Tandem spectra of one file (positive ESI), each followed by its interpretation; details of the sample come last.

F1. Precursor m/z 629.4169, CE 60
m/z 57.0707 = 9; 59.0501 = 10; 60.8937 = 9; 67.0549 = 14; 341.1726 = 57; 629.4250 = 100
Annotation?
Formula candidates: C36H57N2O7+ (70% of fragment height). Under C36H57N2O7+: fragments: 341.1726 C16H25N2O6+, 67.0549 C5H7+, 59.0501 C3H7O+, 57.0707 C4H9+. Elutes at 10.6 min.

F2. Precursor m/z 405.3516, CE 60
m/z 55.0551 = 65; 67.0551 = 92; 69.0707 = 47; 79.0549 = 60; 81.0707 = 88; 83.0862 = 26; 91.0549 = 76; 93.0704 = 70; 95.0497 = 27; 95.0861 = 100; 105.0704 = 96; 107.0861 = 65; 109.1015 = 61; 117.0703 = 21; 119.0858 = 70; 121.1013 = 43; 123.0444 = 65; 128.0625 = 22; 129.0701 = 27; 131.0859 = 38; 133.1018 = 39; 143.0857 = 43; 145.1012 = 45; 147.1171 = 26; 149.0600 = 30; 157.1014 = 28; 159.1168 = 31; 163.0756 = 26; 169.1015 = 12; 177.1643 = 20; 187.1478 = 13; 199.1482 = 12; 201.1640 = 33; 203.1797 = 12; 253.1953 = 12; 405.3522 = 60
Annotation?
Tentative composition C30H45+. Estimated probability 0.89. Elutes at 8.8 min.
Fragment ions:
- 55.0551 = C4H7+
- 67.0551 = C5H7+
- 69.0707 = C5H9+
- 79.0549 = C6H7+
- 81.0707 = C6H9+
- 83.0862 = C6H11+
- 91.0549 = C7H7+
- 93.0704 = C7H9+
- 95.0861 = C7H11+
- 105.0704 = C8H9+
- 107.0861 = C8H11+
- 109.1015 = C8H13+
- 117.0703 = C9H9+
- 119.0858 = C9H11+
- 121.1013 = C9H13+
- 128.0625 = C10H8+•
- 129.0701 = C10H9+
- 131.0859 = C10H11+
- 133.1018 = C10H13+
- 143.0857 = C11H11+
- 145.1012 = C11H13+
- 147.1171 = C11H15+
- 157.1014 = C12H13+
- 159.1168 = C12H15+
- 169.1015 = C13H13+
- 177.1643 = C13H21+
- 199.1482 = C15H19+
- 201.1640 = C15H21+
- 203.1797 = C15H23+
- 405.3522 = C30H45+ precursor

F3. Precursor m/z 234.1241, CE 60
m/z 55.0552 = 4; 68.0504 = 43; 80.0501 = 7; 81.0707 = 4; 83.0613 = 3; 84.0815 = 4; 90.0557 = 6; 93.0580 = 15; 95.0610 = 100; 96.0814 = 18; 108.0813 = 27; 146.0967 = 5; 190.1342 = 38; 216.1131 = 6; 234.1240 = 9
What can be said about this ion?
Tentative composition C12H16N3O2+. Estimated probability 0.59. Elutes at 2.9 min.
Chance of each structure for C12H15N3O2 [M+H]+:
- 0.30 Cc1ccc(C)n1C(Cc1cnc[nH]1)C(=O)O
- 0.17 Cc1cc(C(=O)O)c(C)n1CCc1cnc[nH]1
- 0.53 other
Fragment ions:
- 68.0504 = C4H6N+
- 80.0501 = C5H6N+
- 81.0707 = C6H9+
- 84.0815 = C5H10N+
- 90.0557 = C3H8NO2+
- 93.0580 = C6H7N+•
- 95.0610 = C5H7N2+
- 96.0814 = C6H10N+
- 108.0813 = C7H10N+
- 146.0967 = C10H12N+ loss of C2H4N2O2
- 190.1342 = C11H16N3+ loss of CO2
- 234.1240 = C12H16N3O2+ precursor

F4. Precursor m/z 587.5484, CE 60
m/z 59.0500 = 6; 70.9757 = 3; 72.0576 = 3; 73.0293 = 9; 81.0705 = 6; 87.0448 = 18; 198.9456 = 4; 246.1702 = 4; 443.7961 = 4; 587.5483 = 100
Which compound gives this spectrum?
Small ions: 87.0448 C4H7O2+, 81.0705 C6H9+. Elutes at 12.8 min.

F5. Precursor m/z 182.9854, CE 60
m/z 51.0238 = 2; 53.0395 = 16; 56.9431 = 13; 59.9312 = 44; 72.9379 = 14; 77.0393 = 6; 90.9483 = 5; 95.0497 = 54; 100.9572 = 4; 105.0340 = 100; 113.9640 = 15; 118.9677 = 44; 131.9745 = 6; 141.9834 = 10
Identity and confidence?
Unassigned. Elutes at 7.4 min.

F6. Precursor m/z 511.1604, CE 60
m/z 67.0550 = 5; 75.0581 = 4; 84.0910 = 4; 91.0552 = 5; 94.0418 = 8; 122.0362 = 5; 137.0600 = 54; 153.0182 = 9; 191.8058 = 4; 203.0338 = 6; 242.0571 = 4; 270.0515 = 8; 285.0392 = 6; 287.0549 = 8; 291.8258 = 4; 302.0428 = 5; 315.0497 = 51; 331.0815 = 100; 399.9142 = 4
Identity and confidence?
Likely formula C27H26O10 ([M+H]+, ion C27H27O10+). Elutes at 4.7 min.

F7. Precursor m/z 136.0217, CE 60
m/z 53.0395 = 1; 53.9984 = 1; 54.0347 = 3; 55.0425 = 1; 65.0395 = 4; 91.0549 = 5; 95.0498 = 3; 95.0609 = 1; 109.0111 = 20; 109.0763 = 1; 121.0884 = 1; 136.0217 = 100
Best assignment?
[M+H]+ of C7H5NS, probably Benzothiazole, c1ccc2scnc2c1. Estimated probability 0.81. Elutes at 12.9 min.
Chance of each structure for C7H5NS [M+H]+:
- 0.81 Benzothiazole, c1ccc2scnc2c1
- 0.05 1,2-benzisothiazole, c1ccc2sncc2c1
- 0.14 other
Fragment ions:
- 54.0347 = C3H4N+ loss of C4H2S
- 65.0395 = C5H5+ loss of C2HNS
- 109.0111 = C6H5S+ loss of HCN
- 136.0217 = C7H6NS+ precursor

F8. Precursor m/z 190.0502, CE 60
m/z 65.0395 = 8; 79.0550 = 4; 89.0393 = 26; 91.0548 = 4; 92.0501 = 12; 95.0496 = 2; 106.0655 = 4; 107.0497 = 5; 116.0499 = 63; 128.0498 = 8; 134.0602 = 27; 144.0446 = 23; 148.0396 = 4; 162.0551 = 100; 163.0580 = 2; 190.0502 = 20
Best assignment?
[M+H]+ of C10H7NO3, probably Kynurenic acid, O=C(O)c1cc(=O)c2ccccc2[nH]1. Estimated probability 0.75. Elutes at 3.1 min.
Chance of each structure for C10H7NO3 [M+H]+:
- 0.75 Kynurenic acid, O=C(O)c1cc(=O)c2ccccc2[nH]1
- 0.05 8-hydroxy-2-quinolinecarboxylic acid, O=C(O)c1ccc2cccc(O)c2n1
- 0.20 other
Fragment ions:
- 65.0395 = C5H5+
- 89.0393 = C7H5+
- 91.0548 = C7H7+ loss of C3HNO3
- 92.0501 = C6H6N+ loss of C4H2O3
- 107.0497 = C7H7O+ loss of C3HNO2
- 116.0499 = C8H6N+ loss of C2H2O3
- 128.0498 = C9H6N+ loss of CH2O3
- 134.0602 = C8H8NO+ loss of C2O2
- 144.0446 = C9H6NO+ loss of CH2O2
- 148.0396 = C8H6NO2+ loss of C2H2O
- 162.0551 = C9H8NO2+ loss of CO
- 190.0502 = C10H8NO3+ precursor

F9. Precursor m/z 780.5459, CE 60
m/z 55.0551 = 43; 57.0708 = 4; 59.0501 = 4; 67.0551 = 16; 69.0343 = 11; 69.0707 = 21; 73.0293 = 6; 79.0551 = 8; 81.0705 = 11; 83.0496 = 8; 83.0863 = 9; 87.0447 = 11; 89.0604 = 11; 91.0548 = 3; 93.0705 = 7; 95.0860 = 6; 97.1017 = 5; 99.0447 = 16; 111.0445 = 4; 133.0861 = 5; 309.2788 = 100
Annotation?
Likely formula C40H74O13 ([M+NH4]+, ion C40H78NO13+). Estimated probability 0.78. Elutes at 11.2 min.
Fragment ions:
- 55.0551 = C4H7+
- 57.0708 = C4H9+
- 67.0551 = C5H7+
- 69.0343 = C4H5O+
- 69.0707 = C5H9+
- 73.0293 = C3H5O2+
- 79.0551 = C6H7+
- 81.0705 = C6H9+
- 83.0496 = C5H7O+
- 83.0863 = C6H11+
- 87.0447 = C4H7O2+
- 89.0604 = C4H9O2+
- 93.0705 = C7H9+
- 95.0860 = C7H11+
- 97.1017 = C7H13+
- 99.0447 = C5H7O2+
- 133.0861 = C6H13O3+

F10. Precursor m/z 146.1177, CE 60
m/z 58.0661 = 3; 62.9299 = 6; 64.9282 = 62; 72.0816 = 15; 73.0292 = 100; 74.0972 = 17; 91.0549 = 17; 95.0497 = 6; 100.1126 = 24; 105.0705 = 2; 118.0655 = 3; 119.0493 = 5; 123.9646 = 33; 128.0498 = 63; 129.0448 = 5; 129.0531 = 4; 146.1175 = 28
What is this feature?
Composition C7H16NO2+; not identified further. May be an in-source fragment. Elutes at 6.7 min.

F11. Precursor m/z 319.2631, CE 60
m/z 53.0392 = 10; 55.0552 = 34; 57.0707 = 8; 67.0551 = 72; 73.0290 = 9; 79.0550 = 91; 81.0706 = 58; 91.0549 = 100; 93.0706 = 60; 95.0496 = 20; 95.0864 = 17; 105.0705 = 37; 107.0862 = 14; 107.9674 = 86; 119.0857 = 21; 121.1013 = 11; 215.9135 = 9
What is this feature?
Tentatively the lipid FA 21:4 (C21H34O2, [M+H]+). Estimated probability 0.55. Elutes at 12.0 min.
Fragment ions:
- 53.0392 = C4H5+
- 55.0552 = C4H7+
- 57.0707 = C4H9+
- 67.0551 = C5H7+
- 73.0290 = C3H5O2+
- 79.0550 = C6H7+
- 81.0706 = C6H9+
- 91.0549 = C7H7+
- 93.0706 = C7H9+
- 95.0496 = C6H7O+
- 95.0864 = C7H11+
- 105.0705 = C8H9+
- 107.0862 = C8H11+
- 119.0857 = C9H11+
- 121.1013 = C9H13+

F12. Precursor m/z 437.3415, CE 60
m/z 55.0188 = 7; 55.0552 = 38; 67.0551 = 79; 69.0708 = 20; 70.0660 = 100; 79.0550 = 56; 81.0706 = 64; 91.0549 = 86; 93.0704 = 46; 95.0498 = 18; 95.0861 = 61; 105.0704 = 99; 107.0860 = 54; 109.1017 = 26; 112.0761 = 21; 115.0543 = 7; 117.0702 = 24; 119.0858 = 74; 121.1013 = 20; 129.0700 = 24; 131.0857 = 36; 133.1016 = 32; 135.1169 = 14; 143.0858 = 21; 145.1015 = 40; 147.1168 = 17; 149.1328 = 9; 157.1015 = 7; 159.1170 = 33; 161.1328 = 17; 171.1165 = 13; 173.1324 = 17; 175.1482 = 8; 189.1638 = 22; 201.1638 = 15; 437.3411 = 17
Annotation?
Small ions: 157.1015 C12H13+, 149.1328 C11H17+, 145.1015 C11H13+, 143.0858 C11H11+, 133.1016 C10H13+, 131.0857 C10H11+, 129.0700 C10H9+, 121.1013 C9H13+, 119.0858 C9H11+, 117.0702 C9H9+, 115.0543 C9H7+, 112.0761 C6H10NO+, 109.1017 C8H13+, 107.0860 C8H11+, 105.0704 C8H9+, 95.0861 C7H11+, 95.0498 C6H7O+, 93.0704 C7H9+, 91.0549 C7H7+, 81.0706 C6H9+, 79.0550 C6H7+, 70.0660 C4H8N+, 69.0708 C5H9+, 67.0551 C5H7+. Possible markers: 91.0549 (benzyl or tropylium), 70.0660 (proline immonium). Elutes at 5.1 min.

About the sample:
Organism or sample type: Rattus norvegicus
Acquired on: Thermo Q Exactive Orbitrap
Time: 2 weeks
Treatment: normal saline (CCl4 model control)
Health: CCl4-induced liver fibrosis
Material: feces
This injection: sample source: normal saline; chromatography: Reversed phase; ACQUITY UPLC HSS T3 (100 x 2.1mm, 1.8um)
Dataset: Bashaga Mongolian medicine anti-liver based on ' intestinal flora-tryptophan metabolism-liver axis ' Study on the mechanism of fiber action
